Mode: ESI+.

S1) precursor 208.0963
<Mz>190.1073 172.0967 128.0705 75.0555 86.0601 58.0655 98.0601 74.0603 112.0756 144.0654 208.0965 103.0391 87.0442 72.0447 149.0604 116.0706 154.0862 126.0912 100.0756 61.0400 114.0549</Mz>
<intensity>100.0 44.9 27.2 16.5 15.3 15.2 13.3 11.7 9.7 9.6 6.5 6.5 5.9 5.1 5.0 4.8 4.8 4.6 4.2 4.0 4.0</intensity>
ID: The ion is C11H14NO3+. A better scan would help confirm this. Elutes at 15 s.

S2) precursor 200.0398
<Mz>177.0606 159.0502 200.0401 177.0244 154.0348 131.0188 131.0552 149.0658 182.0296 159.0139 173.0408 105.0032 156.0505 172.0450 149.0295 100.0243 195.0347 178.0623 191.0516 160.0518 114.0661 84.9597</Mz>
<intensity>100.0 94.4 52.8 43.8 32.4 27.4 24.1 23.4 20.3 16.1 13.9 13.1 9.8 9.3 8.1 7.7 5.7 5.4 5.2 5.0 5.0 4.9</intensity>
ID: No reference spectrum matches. No confident formula. Precursor loses H2O to 182.0296, CH2O2 to 154.0348. Elutes at 19 s.

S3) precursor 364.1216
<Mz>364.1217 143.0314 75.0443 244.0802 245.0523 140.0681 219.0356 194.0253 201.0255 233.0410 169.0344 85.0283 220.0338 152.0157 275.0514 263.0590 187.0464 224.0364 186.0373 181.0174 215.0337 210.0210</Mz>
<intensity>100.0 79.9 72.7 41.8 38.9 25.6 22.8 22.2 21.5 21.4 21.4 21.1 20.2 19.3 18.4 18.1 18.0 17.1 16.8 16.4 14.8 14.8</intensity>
<ann>"precursor" "C4H8NaO4+" "C3H7O2+" "" "C9H11NO7+•" "C5H11NNaO2+" "" "" "" "" "C4H9O7+" "C4H5O2+" "" "" "" "" "C7H9NO5+•" "" "C5H9NNaO5+" "" "" "C3H9NNaO8+"</ann>
ID: Ion C12H23NNaO10+, likely [M+Na]+ of C12H23NO10; structure open. A better scan would help confirm this. Confidence 0.87. Elutes at 20 s.

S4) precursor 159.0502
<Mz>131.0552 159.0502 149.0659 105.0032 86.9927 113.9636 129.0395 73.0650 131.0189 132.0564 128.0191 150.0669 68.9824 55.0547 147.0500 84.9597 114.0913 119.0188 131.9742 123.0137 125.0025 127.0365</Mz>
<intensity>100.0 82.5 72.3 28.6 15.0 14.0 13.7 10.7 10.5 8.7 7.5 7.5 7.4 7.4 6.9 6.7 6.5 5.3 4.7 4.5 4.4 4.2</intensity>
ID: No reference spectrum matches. No confident formula. Precursor loses CO to 131.0552, C2H4 to 131.0189, CH2O to 129.0395. Elutes at 20 s.

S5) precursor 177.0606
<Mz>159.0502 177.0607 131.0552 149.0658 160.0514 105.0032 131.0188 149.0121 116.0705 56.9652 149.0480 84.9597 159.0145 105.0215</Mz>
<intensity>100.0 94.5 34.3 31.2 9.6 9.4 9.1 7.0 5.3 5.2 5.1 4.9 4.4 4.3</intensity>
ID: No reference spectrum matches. No confident formula. Precursor loses H2O to 159.0502, CO to 149.0658, CH2O2 to 131.0552. Elutes at 21 s.

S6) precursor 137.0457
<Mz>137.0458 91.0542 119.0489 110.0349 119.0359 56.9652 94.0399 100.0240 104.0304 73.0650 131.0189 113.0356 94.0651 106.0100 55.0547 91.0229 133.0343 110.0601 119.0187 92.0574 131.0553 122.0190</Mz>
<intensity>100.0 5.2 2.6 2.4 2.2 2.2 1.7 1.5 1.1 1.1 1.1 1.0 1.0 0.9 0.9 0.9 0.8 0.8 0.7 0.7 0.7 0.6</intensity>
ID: Ion C5H5N4O+, likely [M+H]+ of C5H4N4O; structure open. Elutes at 21 s.

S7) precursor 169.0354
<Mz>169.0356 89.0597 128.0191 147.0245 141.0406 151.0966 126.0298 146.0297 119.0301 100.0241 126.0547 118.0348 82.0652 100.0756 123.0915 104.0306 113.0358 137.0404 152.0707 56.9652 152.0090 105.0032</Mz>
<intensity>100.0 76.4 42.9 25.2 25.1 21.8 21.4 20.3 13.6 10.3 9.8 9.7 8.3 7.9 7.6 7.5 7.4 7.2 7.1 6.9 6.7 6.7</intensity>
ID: The ion is C5H5N4O3+. A better scan would help confirm this. Elutes at 22 s.

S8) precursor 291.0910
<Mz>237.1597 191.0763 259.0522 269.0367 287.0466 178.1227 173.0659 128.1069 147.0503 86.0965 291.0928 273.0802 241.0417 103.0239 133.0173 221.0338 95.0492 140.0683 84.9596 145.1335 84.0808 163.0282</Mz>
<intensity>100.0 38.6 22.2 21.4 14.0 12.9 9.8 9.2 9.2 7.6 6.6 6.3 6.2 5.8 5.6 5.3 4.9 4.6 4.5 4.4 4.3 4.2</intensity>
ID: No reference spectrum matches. No confident formula. Small ions: 86.0965 C5H12N+. Elutes at 24 s.

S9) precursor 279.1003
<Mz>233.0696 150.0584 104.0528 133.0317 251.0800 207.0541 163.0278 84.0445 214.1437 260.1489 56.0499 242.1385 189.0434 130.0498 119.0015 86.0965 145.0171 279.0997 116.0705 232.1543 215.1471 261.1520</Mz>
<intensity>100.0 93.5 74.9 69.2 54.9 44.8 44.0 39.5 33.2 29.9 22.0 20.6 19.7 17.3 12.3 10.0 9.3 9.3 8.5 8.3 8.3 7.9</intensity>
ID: The ion is C10H19N2O5S+. Elutes at 24 s.

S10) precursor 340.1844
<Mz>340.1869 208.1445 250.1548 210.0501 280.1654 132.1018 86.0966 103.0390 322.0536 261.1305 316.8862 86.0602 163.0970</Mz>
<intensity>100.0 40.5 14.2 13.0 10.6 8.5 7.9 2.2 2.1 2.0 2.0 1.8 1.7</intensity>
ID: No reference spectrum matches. No confident formula. Small ions: 132.1018 C6H14NO2+, 103.0390 C4H7O3+, 86.0966 C5H12N+. Commonly read as 86.0966 (leucine or isoleucine immonium), though other structures fit. Elutes at 28 s.

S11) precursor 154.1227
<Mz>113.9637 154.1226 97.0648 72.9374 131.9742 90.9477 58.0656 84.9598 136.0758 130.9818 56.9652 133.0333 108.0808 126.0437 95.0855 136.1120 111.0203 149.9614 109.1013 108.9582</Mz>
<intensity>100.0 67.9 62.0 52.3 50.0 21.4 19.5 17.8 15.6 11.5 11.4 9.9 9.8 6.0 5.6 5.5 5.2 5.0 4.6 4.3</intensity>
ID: Best ion formula, uncertain: C9H16NO+. May be an in-source fragment. Some main peaks are unassigned, so the spectrum may be mixed. Elutes at 30 s.

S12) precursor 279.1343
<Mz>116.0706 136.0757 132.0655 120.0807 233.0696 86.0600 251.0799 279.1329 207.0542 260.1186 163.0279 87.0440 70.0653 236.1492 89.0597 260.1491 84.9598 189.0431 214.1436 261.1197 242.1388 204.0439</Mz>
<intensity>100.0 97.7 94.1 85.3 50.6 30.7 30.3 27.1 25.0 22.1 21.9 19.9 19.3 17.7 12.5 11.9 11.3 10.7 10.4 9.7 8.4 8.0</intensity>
<ann>"C5H10NO2+" "C8H10NO+" "C5H10NO3+" "C8H10N+" "" "C4H8NO+" "" "precursor" "" "" "" "C4H7O2+" "C4H8N+" "" "" "" "" "" "" "" "" ""</ann>
ID: [M+H]+ of C14H18N2O4; probably tyrosyl-proline, NC(Cc1ccc(O)cc1)C(=O)N1CCCC1C(=O)O or a near isomer. Confidence 0.75. Elutes at 34 s.
Chance of each structure for C14H18N2O4 [M+H]+: tyrosyl-proline, NC(Cc1ccc(O)cc1)C(=O)N1CCCC1C(=O)O: 0.32; NC(Cc1ccccc1)C(=O)N1CC(O)CC1C(=O)O: 0.10; none of these: 0.58

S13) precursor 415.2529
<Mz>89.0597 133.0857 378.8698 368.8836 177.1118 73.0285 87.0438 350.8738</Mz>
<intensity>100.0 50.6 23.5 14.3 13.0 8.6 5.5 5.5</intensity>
<ann>"C4H9O2+" "" "" "" "C8H17O4+" "C3H5O2+" "C4H7O2+" ""</ann>
ID: [M+H]+ of C18H38O10; probably Nonaethylene glycol, OCCOCCOCCOCCOCCOCCOCCOCCOCCO or a near isomer. Confidence 0.78. Elutes at 42 s.
Chance of each structure for C18H38O10 [M+H]+: Nonaethylene glycol, OCCOCCOCCOCCOCCOCCOCCOCCOCCO: 0.42; none of these: 0.58

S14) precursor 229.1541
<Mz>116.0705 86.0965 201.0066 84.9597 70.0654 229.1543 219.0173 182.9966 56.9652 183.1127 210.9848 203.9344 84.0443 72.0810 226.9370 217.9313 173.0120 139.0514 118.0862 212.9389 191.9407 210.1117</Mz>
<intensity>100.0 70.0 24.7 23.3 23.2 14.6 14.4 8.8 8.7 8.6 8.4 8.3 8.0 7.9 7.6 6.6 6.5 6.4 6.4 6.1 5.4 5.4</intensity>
<ann>"C5H10NO2+" "C5H12N+" "" "" "C4H8N+" "precursor" "" "" "" "C9H15N2O2+ (C2H6O lost)" "" "" "C4H6NO+" "C4H10N+" "" "" "" "" "C5H12NO2+" "" "" ""</ann>
ID: [M+H]+ of C11H20N2O3; a weak lead is H-Ile-Pro-OH, CCC(C)C(N)C(=O)N1CCCC1C(=O)O or something close to it. Confidence 0.58. Elutes at 44 s.
Chance of each structure for C11H20N2O3 [M+H]+: H-Ile-Pro-OH, CCC(C)C(N)C(=O)N1CCCC1C(=O)O: 0.32; Leucylproline, CC(C)CC(N)C(=O)N1CCCC1C(=O)O: 0.16; none of these: 0.52

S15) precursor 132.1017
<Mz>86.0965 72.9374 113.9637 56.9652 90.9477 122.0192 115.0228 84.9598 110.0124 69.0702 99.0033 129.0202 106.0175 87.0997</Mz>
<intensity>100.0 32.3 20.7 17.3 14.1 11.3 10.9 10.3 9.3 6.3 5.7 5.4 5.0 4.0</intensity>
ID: Ion C6H14NO2+, likely [M+H]+ of C6H13NO2; structure open. Some main peaks are unassigned, so the spectrum may be mixed. Elutes at 46 s.

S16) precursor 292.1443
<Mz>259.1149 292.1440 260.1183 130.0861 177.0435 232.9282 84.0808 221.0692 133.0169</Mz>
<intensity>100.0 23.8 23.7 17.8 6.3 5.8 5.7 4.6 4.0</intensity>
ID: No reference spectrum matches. No confident formula. Small ions: 84.0808 C5H10N+. Elutes at 52 s.

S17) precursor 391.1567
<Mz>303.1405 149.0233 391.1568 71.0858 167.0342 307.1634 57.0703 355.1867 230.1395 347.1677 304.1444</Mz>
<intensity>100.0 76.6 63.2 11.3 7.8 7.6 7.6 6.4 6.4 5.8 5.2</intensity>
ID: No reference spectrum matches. No confident formula. Small ions: 71.0858 C5H11+, 57.0703 C4H9+. Elutes at 55 s.

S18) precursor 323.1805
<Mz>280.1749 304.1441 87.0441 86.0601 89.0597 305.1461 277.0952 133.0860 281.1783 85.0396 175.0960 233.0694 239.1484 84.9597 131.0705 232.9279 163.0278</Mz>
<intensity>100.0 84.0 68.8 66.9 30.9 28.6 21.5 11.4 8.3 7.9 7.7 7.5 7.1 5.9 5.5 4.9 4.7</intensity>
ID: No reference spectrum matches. No confident formula. Precursor loses HNCO to 280.1749. Small ions: 131.0705 C6H11O3+, 89.0597 C4H9O2+, 87.0441 C4H7O2+, 86.0601 C4H8NO+, 85.0396 C3H5N2O+. Commonly read as 89.0597 (polyethylene glycol unit), though other structures fit. Elutes at 56 s.

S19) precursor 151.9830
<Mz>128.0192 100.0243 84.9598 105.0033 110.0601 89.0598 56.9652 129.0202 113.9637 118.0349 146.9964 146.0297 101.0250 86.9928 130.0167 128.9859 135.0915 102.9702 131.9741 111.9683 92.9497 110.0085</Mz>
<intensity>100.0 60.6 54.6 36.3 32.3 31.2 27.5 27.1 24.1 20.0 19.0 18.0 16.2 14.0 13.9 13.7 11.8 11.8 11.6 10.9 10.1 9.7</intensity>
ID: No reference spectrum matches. No confident formula. Elutes at 60 s.

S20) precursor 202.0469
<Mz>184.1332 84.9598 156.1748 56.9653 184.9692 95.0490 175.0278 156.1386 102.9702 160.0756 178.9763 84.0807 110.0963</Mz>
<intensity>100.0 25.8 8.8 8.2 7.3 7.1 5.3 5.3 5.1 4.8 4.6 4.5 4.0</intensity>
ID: Best ion formula, uncertain: C9H9NNaO3+. Some main peaks are unassigned, so the spectrum may be mixed. Elutes at 77 s.

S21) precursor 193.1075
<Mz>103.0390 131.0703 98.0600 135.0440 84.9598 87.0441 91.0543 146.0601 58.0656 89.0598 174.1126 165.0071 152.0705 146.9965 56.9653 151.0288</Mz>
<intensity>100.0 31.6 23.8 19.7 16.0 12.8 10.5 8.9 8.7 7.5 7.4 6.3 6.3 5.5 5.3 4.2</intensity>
<ann>"C4H7O3+ (C4H10O2 lost)" "C6H11O3+ (C2H6O2 lost)" "" "" "" "C4H7O2+" "C7H7+" "" "" "C4H9O2+" "" "" "" "" "" ""</ann>
ID: Best ion formula, uncertain: C8H17O5+. This spectrum alone may not be enough to confirm it. Confidence 0.57. Elutes at 80 s.

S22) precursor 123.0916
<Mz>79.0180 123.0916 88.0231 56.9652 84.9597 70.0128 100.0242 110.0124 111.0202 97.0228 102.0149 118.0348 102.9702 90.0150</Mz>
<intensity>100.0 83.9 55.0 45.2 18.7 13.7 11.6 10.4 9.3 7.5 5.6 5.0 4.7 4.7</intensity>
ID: Best ion formula, uncertain: C7H11N2+. This spectrum alone may not be enough to confirm it. Some main peaks are unassigned, so the spectrum may be mixed. Elutes at 86 s.

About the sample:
Species: Homo sapiens
Acquired on: Q Exactive
Study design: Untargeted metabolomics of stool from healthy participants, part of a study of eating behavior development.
Clinical group: healthy
Method: C18 RP-UHPLC, Q Exactive, positive mode
Material: stool
Extract: ethanol-water (9:1)
Project: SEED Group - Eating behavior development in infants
